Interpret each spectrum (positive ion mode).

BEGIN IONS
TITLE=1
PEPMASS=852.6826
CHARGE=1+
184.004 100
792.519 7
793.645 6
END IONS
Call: Best ion formula, uncertain: C50H95NO7P+. A better scan would help confirm this. RT = 1448 s

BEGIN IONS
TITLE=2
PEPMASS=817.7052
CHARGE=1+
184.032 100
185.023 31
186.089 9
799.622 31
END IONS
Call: Best ion formula, uncertain: C47H96N2O6P+. The selected precursor is its M+2 isotope peak. Estimated probability 0.64. RT = 1464 s

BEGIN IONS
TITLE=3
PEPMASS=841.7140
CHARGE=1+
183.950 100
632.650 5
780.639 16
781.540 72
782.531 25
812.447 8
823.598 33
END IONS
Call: Best ion formula, uncertain: C49H98N2O6P+. A better scan would help confirm this. Much of the strong signal is not assigned to this ion. RT = 1462 s

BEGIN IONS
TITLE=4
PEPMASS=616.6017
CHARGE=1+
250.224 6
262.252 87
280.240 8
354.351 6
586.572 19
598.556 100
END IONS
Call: Best ion formula, uncertain: C41H78NO2+. RT = 1449 s

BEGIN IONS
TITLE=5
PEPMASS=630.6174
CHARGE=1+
262.262 80
264.278 9
280.271 7
368.397 7
600.603 18
612.606 100 C42H78NO+ (loss of H2O)
END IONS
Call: Probably Cer 42:2;O2, C42H81NO3, as [M+H-H2O]+. A better scan would help confirm this. Estimated probability 0.80. RT = 1475 s

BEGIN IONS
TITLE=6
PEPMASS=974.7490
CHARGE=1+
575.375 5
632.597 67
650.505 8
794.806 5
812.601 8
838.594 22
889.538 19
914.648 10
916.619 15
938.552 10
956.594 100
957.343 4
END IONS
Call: Best ion formula, uncertain: C54H104NO13+. A better scan would help confirm this. Much of the strong signal is not assigned to this ion. RT = 1448 s

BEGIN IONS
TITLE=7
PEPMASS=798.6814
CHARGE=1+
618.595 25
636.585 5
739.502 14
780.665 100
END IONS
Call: Composition C47H92NO8+; not identified further. A better scan would help confirm this. RT = 1441 s

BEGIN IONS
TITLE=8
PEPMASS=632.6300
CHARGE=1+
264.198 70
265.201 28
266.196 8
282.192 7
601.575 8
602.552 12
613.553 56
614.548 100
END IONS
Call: Composition C42H82NO2+; not identified further. A better scan would help confirm this. Much of the strong signal is not assigned to this ion. RT = 1467 s

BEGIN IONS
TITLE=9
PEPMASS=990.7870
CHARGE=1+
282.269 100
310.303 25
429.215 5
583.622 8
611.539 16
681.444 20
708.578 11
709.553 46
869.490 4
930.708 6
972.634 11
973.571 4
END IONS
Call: Best ion formula, uncertain: C59H109NO8P+. RT = 1435 s

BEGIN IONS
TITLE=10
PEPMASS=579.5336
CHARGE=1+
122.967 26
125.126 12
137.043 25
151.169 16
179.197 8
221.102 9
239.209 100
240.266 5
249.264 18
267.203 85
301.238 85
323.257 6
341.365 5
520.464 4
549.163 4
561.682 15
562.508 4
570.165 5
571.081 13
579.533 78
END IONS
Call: Composition C37H71O4+; not identified further. A better scan would help confirm this. Much of the strong signal is not assigned to this ion. RT = 1454 s

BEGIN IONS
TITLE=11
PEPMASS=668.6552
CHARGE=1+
252.269 4 C17H34N+
264.269 36 C18H34N+
265.253 12 C18H33O+
282.280 54 C18H36NO+
300.290 57 C18H38NO2+
318.301 24 C18H40NO3+
368.389 16 C24H50NO+
632.636 20 C42H82NO2+ (loss of 2 H2O)
650.646 100 C42H84NO3+ (loss of H2O)
END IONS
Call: Probably Cer 42:0;O3, C42H85NO4, as [M+H]+. Estimated probability 0.74. RT = 1487 s

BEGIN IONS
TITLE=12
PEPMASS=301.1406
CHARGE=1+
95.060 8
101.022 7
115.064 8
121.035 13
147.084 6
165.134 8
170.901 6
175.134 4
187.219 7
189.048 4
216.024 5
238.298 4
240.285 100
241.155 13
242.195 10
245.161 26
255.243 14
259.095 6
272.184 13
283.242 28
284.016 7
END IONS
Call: Composition C16H22NaO4+; not identified further. Another ion of the same compound would help confirm this. Much of the strong signal is not assigned to this ion. RT = 1471 s

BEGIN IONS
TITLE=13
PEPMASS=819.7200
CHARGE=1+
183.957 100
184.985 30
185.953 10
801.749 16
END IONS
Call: Best ion formula, uncertain: C47H98N2O6P+. The selected precursor is its M+2 isotope peak. RT = 1479 s

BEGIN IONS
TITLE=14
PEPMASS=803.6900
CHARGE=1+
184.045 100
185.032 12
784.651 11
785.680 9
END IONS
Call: Best ion formula, uncertain: C46H94N2O6P+. The selected precursor is its M+2 isotope peak. RT = 1444 s

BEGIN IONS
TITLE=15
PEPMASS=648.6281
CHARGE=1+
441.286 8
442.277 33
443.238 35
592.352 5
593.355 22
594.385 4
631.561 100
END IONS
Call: Composition C42H82NO3+; not identified further. A better scan would help confirm this. Much of the strong signal is not assigned to this ion. RT = 1477 s

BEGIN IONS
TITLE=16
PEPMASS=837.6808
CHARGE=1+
146.982 11 C2H5NaO4P+
654.617 100
778.609 39 C44H86NNaO6P+ (loss of C3H9N)
837.687 6 C47H95N2NaO6P+ precursor
END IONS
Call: Probably SM 42:1;O2, C47H95N2O6P, as [M+Na]+. Estimated probability 0.83. RT = 1466 s

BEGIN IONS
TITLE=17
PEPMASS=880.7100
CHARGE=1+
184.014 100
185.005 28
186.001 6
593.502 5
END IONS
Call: Best ion formula, uncertain: C52H99NO7P+. A better scan would help confirm this. Estimated probability 0.70. RT = 1437 s

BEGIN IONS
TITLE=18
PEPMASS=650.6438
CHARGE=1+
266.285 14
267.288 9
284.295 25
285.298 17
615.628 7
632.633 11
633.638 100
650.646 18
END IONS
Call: Composition C42H84NO3+; not identified further. RT = 1483 s

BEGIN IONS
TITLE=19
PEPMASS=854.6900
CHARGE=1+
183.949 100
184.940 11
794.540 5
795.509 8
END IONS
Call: Best ion formula, uncertain: C50H95NO7P+. The selected precursor is its M+2 isotope peak. RT = 1444 s

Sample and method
Sample origin: Homo sapiens
Instrument: LTQ Velos ETD
Study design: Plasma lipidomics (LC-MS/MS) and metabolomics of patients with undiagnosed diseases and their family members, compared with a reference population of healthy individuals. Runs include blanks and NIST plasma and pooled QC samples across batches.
Material: blood plasma
Method: LC-MS/MS lipidomics, positive mode
Clinical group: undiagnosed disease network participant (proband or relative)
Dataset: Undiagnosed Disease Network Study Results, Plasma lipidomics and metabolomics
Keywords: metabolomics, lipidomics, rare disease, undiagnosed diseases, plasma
